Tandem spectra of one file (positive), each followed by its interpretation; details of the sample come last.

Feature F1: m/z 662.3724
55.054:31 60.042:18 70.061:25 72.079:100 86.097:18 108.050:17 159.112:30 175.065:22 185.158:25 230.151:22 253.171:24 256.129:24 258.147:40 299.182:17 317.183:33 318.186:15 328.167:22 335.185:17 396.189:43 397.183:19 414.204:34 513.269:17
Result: Best ion formula, uncertain: C31H53N5NaO9+. This ion alone may not settle the call. Elutes at 2.0 min.
Assigned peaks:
- 55.054: C4H7+
- 72.079: C4H10N+
- 86.097: C5H12N+
- 253.171: C17H21N2+
- 414.204: C18H33NNaO8+

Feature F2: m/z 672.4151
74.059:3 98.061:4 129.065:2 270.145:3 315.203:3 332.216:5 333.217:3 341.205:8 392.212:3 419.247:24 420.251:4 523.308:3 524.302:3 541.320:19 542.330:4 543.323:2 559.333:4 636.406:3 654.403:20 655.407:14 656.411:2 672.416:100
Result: Neutral losses: H2O to 654.403. Low-mass fragments fit 98.061 C5H8NO+, 74.059 C3H8NO+. Elutes at 2.1 min.

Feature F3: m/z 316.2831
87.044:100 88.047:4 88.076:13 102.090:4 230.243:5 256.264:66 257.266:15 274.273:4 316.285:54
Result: [M+H]+ of C18H37NO3; a weak lead is 2-[dodecyl(2-hydroxyethyl)amino]ethyl acetate, CCCCCCCCCCCCN(CCO)CCOC(C)=O or something close to it. Elutes at 2.1 min.
Candidates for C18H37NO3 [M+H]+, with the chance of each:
- 2-[dodecyl(2-hydroxyethyl)amino]ethyl acetate, CCCCCCCCCCCCN(CCO)CCOC(C)=O, p=0.57
- something else, p=0.43
Assigned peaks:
- 87.044: C4H7O2+
- 88.076: C4H10NO+
- 102.090: C5H12NO+
- 256.264: C16H34NO+ (C2H4O2 lost)
- 316.285: C18H38NO3+ precursor

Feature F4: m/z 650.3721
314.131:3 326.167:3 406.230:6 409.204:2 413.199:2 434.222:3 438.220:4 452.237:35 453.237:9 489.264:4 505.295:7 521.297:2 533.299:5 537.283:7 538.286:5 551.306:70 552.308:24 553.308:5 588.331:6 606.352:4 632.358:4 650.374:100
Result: Best ion formula, uncertain: C30H53N5NaO9+. This scan alone may not settle the call. Elutes at 2.1 min.
Candidates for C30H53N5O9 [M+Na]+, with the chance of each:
- CCC(CC)NC(=O)NC(C(=O)NC(CC(=O)C(C)(C)C)C(=O)NC(CC(=O)O)C(=O)NC(CC(C)C)C(=O)O)C(C)(C)C, p=0.31
- something else, p=0.69
Assigned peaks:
- 453.237: C21H33N4O7+ (C9H20NNaO2 lost)
- 533.299: C27H41N4O7+ (C3H12NNaO2 lost)
- 588.331: C28H47N5NaO7+ (C2H6O2 lost)
- 632.358: C30H51N5NaO8+ (H2O lost)
- 650.374: C30H53N5NaO9+ precursor

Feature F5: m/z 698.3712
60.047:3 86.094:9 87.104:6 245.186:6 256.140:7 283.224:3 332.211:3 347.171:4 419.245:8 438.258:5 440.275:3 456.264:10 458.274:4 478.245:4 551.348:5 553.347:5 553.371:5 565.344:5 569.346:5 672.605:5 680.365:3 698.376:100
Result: Neutral losses: H2O to 680.365. Elutes at 2.1 min.

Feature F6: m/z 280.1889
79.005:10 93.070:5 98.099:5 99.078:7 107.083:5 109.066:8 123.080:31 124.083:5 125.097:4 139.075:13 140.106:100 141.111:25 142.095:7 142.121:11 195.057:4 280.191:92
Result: Tentative formulas, best first: C16H26NO3+ 0.65. The first would be C16H25NO3 as [M+H]+. Under C16H26NO3+: assigned ions: 142.121 C8H16NO+, 140.106 C8H14NO+, 139.075 C8H11O2+, 125.097 C8H13O+, 123.080 C8H11O+, 109.066 C7H9O+, 93.070 C7H9+. Elutes at 2.2 min.

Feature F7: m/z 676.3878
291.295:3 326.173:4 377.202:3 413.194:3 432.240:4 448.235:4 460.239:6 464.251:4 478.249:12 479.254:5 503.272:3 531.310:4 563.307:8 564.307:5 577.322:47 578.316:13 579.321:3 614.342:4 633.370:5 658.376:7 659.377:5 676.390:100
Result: Best ion formula, uncertain: C32H55N5NaO9+. This ion alone may not settle the call. Elutes at 2.2 min.
Assigned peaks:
- 531.310: C26H44N4NaO6+ (C6H11NO3 lost)
- 614.342: C31H49N3NaO8+ (CH6N2O lost)
- 658.376: C32H53N5NaO8+ (H2O lost)
- 676.390: C32H55N5NaO9+ precursor

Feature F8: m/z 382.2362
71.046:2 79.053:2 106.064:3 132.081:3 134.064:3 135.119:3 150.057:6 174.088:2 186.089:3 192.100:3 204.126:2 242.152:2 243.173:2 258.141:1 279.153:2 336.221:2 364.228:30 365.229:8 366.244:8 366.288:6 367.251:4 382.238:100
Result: Best ion formula, uncertain: C24H32NO3+. This scan alone may not settle the call. Elutes at 2.2 min.
Assigned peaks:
- 79.053: C6H7+
- 106.064: C7H8N+
- 132.081: C9H10N+
- 192.100: C11H14NO2+ (C13H18O lost)
- 242.152: C16H20NO+ (C8H12O2 lost)
- 243.173: C17H23O+ (C7H9NO2 lost)
- 364.228: C24H30NO2+ (H2O lost)
- 382.238: C24H32NO3+ precursor

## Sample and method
Species: Antarctic bacteria
Mass spectrometer: Agilent QTOF
Treatment: untreated control
Medium: YES
Title: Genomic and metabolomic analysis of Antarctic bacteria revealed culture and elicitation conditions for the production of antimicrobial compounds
Tags: Metabolome, Antarctic, Bacteria
